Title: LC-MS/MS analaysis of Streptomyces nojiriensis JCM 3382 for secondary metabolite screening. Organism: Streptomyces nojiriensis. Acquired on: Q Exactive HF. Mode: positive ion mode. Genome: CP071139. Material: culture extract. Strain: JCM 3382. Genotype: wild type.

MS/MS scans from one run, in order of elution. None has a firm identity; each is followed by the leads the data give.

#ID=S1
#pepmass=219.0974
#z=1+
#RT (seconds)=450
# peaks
70.066: 10 C4H8N+
72.082: 9 C4H10N+
84.045: 44 C4H6NO+
86.097: 7 C5H12N+
90.056: 100 C3H8NO2+
130.050: 49 C5H8NO3+ (C3H7NO2 lost)
156.066: 43 C7H10NO3+ (CH5NO2 lost)
202.071: 31 C8H12NO5+ (NH3 lost)
219.097: 12 C8H15N2O5+ precursor
-> [M+H]+ of C8H14N2O5; best candidate, uncertain: CC(NC(=O)CCC(N)C(=O)O)C(=O)O. Likely class: Carboxylic acids and derivatives. Confidence 0.65.
Candidates for C8H14N2O5 [M+H]+, with the chance of each: CC(NC(=O)CCC(N)C(=O)O)C(=O)O 0.65 | none of these 0.35

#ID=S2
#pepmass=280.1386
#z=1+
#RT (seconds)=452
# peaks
72.082: 23 C4H10N+
86.097: 35 C5H12N+
97.029: 4 C5H5O2+
104.053: 6
118.087: 14 C5H12NO2+
120.081: 28 C8H10N+
130.086: 7 C6H12NO2+
136.076: 4 C8H10NO+
147.092: 100
148.095: 12
198.112: 6 C10H16NO3+ (CH6O4 lost)
216.123: 33 C10H18NO4+ (CH2O2 + H2O lost)
234.134: 7 C10H20NO5+ (CH2O2 lost)
244.118: 33 C11H18NO5+ (2 H2O lost)
245.121: 4
246.097: 6 C10H16NO6+ (CH6O lost)
262.129: 40 C11H20NO6+ (H2O lost)
263.131: 5
-> Best ion formula, uncertain: C11H22NO7+. Confidence 0.59.

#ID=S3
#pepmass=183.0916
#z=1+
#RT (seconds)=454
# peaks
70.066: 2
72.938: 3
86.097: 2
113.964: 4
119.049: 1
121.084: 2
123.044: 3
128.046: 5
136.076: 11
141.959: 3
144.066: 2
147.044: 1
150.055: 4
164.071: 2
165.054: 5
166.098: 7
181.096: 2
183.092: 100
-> Best ion formula, uncertain: C12H11N2+. The call may need more than this one scan.

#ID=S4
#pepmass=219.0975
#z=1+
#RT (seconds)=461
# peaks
60.045: 14 C2H6NO+
70.066: 6 C4H8N+
72.082: 36 C4H10N+
74.061: 12 C3H8NO+
84.045: 43 C4H6NO+
86.097: 31 C5H12N+
90.056: 100 C3H8NO2+
118.087: 5 C5H12NO2+
130.050: 47 C5H8NO3+ (C3H7NO2 lost)
132.102: 16 C6H14NO2+ (C2HNO3 lost)
146.118: 5
156.066: 41 C7H10NO3+ (CH5NO2 lost)
173.129: 9
202.071: 30 C8H12NO5+ (NH3 lost)
219.097: 7 C8H15N2O5+ precursor
-> [M+H]+ of C8H14N2O5; best candidate, uncertain: CC(NC(=O)CCC(N)C(=O)O)C(=O)O. Likely class: Carboxylic acids and derivatives. Confidence 0.63.
Candidates for C8H14N2O5 [M+H]+, with the chance of each: CC(NC(=O)CCC(N)C(=O)O)C(=O)O 0.63 | none of these 0.37

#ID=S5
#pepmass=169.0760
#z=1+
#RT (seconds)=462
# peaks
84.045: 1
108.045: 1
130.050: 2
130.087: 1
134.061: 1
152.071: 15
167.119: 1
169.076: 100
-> Low-mass fragments fit 108.045 C6H6NO+.

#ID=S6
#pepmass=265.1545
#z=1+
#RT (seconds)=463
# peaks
55.055: 5 C4H7+
56.050: 8 C3H6N+
70.066: 6 C4H8N+
72.082: 100 C4H10N+
74.061: 5 C3H8NO+
86.097: 19 C5H12N+
104.053: 15
116.071: 7 C5H10NO2+
118.087: 13 C5H12NO2+
120.081: 26 C8H10N+
134.033: 65
144.066: 6 C6H10NO3+
144.081: 38 C10H10N+
146.093: 4
166.086: 17 C9H12NO2+ (C5H9NO lost)
167.093: 4
195.113: 4 C10H15N2O2+ (C4H6O lost)
246.097: 4
-> Ion C14H21N2O3+, likely [M+H]+ of C14H20N2O3; structure open. Likely class: Carboxylic acids and derivatives. Confidence 0.89.
Candidates for C14H20N2O3 [M+H]+, with the chance of each: Valylphenylalanine, CC(C)C(N)C(=O)NC(Cc1ccccc1)C(=O)O 0.15 | none of these 0.85

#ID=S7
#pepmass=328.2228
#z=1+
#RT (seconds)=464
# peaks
70.066: 63 C4H8N+
72.082: 57 C4H10N+
86.097: 77 C5H12N+
101.108: 10 C5H13N2+
102.128: 9 C6H16N+
110.072: 7 C5H8N3+
116.071: 100 C5H10NO2+
122.072: 7 C6H8N3+
123.080: 9
136.076: 7 C8H10NO+
169.134: 9 C9H17N2O+
171.149: 15 C9H19N2O+
185.165: 77 C10H21N2O+
186.168: 8
213.160: 11 C11H21N2O2+
215.139: 39 C10H19N2O3+
229.155: 69 C11H21N2O3+ (C5H9NO lost)
230.158: 7
-> Tentatively Leu-Val-Pro, CC(C)CC(N)C(=O)NC(C(=O)N1CCCC1C(=O)O)C(C)C or a related isomer (C16H29N3O4, [M+H]+). Likely class: Carboxylic acids and derivatives. Confidence 0.51.
Candidates for C16H29N3O4 [M+H]+, with the chance of each: Ile-Val-Pro, CCC(C)C(N)C(=O)NC(C(=O)N1CCCC1C(=O)O)C(C)C 0.14 | Leu-Val-Pro, CC(C)CC(N)C(=O)NC(C(=O)N1CCCC1C(=O)O)C(C)C 0.06 | Val-Ile-Pro, CCC(C)C(NC(=O)C(N)C(C)C)C(=O)N1CCCC1C(=O)O 0.06 | none of these 0.74

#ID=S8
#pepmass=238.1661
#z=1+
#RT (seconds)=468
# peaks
60.045: 6 C2H6NO+
60.057: 22
70.066: 5 C4H8N+
106.050: 8
120.081: 35 C8H10N+
134.096: 7 C9H12N+
136.076: 16 C8H10NO+
154.967: 7
160.061: 7
166.086: 20
179.118: 100 C10H15N2O+ (CH5N3 lost)
180.122: 10
181.170: 7
193.145: 7 C10H17N4+ (CH3NO lost)
202.071: 9
209.140: 5 C10H17N4O+ (CH3N lost)
221.140: 23
238.166: 84 C11H20N5O+ precursor
-> Best ion formula, uncertain: C11H20N5O+. Confidence 0.59.
Candidates for C11H19N5O [M+H]+, with the chance of each: Argvalin, CC(C)c1ncc(CCCN=C(N)N)[nH]c1=O 0.38 | none of these 0.62
